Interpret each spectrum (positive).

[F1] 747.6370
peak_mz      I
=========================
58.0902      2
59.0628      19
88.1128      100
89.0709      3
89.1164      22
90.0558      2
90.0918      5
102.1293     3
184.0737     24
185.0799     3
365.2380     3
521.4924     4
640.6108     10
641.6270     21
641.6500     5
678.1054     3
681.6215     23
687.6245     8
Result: Tentative composition C49H83N2O3+. Another ion of the same compound would help confirm this. Eluted at 9.2 min.

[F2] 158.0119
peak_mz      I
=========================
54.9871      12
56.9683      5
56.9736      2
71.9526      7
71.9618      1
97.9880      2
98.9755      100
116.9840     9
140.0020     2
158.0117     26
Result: Likely inorganic or metal-containing ion. Eluted at 11.3 min.

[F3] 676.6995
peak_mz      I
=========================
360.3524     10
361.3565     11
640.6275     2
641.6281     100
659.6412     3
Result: Likely inorganic or metal-containing ion. Eluted at 9.2 min.

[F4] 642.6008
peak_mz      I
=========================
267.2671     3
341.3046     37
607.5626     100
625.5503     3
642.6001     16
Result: Tentative composition C39H80NO5+. Eluted at 8.9 min.
Annotated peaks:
- 642.6001 = C39H80NO5+ (precursor)
- 607.5626 = C39H75O4+ (H2O + NH3 lost)
- 341.3046 = C21H41O3+

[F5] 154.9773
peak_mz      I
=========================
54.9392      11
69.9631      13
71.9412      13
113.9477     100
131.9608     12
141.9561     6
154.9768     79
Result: Likely inorganic or metal-containing ion. Eluted at 11.5 min.

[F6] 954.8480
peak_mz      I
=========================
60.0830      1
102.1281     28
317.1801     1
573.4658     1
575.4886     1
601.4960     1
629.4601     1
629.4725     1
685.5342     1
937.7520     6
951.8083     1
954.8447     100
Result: Tentative composition C61H112NO6+. Eluted at 10.0 min.

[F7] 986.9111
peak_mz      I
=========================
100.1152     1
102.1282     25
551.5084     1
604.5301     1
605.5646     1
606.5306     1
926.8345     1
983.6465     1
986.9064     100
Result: Tentative composition C63H120NO6+. Eluted at 10.8 min.

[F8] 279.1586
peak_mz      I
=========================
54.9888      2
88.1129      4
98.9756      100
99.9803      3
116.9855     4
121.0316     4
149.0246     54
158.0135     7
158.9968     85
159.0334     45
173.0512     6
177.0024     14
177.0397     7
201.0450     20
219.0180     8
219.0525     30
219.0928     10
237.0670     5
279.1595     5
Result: Reads as calcium adduct ion (CaC10H27N2O4+). Eluted at 9.6 min.

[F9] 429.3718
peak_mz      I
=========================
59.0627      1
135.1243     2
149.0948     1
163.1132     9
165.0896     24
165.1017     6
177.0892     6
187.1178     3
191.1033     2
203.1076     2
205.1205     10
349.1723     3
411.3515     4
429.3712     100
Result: Tentative composition C29H49O2+. This spectrum alone may not be enough to confirm it. Eluted at 9.1 min.

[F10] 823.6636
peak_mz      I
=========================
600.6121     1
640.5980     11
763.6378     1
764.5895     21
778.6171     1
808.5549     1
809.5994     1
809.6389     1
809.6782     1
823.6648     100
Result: Ion C46H93N2NaO6P+, likely [M+Na]+ of C46H93N2O6P; structure open. Eluted at 8.8 min.
Annotated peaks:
- 823.6648 = C46H93N2NaO6P+ (precursor)
- 764.5895 = C43H84NNaO6P+ (C3H9N lost)
- 763.6378 = C45H89NaO5P+ (CH4N2O lost)

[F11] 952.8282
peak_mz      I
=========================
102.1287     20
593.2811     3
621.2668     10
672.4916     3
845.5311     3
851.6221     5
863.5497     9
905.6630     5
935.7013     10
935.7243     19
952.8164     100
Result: Tentative composition C61H110NO6+. Eluted at 9.8 min.

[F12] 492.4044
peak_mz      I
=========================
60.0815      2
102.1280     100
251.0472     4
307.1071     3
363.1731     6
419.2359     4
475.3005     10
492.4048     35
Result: Small ions: 102.1280 C6H16N+. Tentative formulas, best first: C30H54NO4+, score 0.46. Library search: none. Eluted at 9.1 min.

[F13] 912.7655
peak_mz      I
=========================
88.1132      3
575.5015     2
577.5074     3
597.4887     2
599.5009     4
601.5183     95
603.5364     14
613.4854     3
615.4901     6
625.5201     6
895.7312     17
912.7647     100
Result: Tentative composition C57H102NO7+. Eluted at 9.8 min.
Annotated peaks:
- 912.7647 = C57H102NO7+ (precursor)
- 625.5201 = C41H69O4+
- 603.5364 = C39H71O4+
- 601.5183 = C39H69O4+
- 599.5009 = C39H67O4+

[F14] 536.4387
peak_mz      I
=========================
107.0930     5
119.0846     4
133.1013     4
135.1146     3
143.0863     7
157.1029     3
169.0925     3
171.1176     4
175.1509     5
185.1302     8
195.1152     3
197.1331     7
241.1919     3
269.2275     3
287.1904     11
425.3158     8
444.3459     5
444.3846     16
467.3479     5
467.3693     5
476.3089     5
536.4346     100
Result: Small ions: 171.1176 C13H15+, 143.0863 C11H11+, 133.1013 C10H13+. No confident formula. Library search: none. Eluted at 9.6 min.

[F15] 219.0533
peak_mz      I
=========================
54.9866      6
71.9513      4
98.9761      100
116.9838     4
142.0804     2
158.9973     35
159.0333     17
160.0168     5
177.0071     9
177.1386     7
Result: Likely metal adduct ion. Eluted at 9.2 min.

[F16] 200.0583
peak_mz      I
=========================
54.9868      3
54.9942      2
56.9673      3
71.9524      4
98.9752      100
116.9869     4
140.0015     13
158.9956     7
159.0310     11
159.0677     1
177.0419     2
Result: Reads as calcium adduct ion (CaC7H14NO3+). Eluted at 11.5 min.

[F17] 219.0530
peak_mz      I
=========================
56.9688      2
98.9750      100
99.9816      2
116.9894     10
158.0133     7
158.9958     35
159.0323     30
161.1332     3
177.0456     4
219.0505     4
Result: Likely metal adduct ion. Eluted at 8.8 min.

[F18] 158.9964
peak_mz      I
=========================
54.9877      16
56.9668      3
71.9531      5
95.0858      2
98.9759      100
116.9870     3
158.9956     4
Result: Likely inorganic or metal-containing ion. Eluted at 11.4 min.

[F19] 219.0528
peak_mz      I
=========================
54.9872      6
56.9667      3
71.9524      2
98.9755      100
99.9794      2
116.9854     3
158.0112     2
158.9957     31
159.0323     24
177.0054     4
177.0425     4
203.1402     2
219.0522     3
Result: Likely metal adduct ion. Eluted at 11.4 min.

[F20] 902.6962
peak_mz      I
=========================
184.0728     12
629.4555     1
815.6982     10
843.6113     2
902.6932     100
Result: Tentative composition C54H97NO7P+. This scan alone may not settle the call. Eluted at 8.9 min.
Annotated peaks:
- 902.6932 = C54H97NO7P+ (precursor)
- 629.4555 = C35H66O7P+
- 184.0728 = C5H15NO4P+

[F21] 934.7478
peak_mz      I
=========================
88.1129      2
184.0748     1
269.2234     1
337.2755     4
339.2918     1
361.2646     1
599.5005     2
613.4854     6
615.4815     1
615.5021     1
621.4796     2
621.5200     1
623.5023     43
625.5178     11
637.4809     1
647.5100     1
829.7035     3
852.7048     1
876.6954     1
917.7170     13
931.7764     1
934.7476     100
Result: Ion C59H100NO7+, likely [M+NH4]+ of C59H96O7; structure open. Eluted at 9.5 min.
Annotated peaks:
- 934.7476 = C59H100NO7+ (precursor)
- 829.7035 = C56H93O4+
- 625.5178 = C41H69O4+
- 623.5023 = C41H67O4+
- 613.4854 = C39H65O5+
- 599.5005 = C39H67O4+
- 337.2755 = C21H37O3+

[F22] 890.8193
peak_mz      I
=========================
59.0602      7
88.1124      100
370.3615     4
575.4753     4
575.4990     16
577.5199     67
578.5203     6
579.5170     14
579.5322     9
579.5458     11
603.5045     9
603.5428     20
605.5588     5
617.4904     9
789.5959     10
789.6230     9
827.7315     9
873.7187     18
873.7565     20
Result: Composition C56H108NO6+; not identified further. This scan alone may not settle the call. Eluted at 10.2 min.
Annotated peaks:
- 579.5322 = C37H71O4+
- 577.5199 = C37H69O4+

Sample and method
Study design: Lipidomics of retinal exudates in Coats disease, comparing subretinal fluid and cyst/blood-derived material with plasma from patients and a control. Pooled plasma, lipid standards and experiment pools serve as quality and reference samples.
Run type: pooled QC
Method: positive mode
Title: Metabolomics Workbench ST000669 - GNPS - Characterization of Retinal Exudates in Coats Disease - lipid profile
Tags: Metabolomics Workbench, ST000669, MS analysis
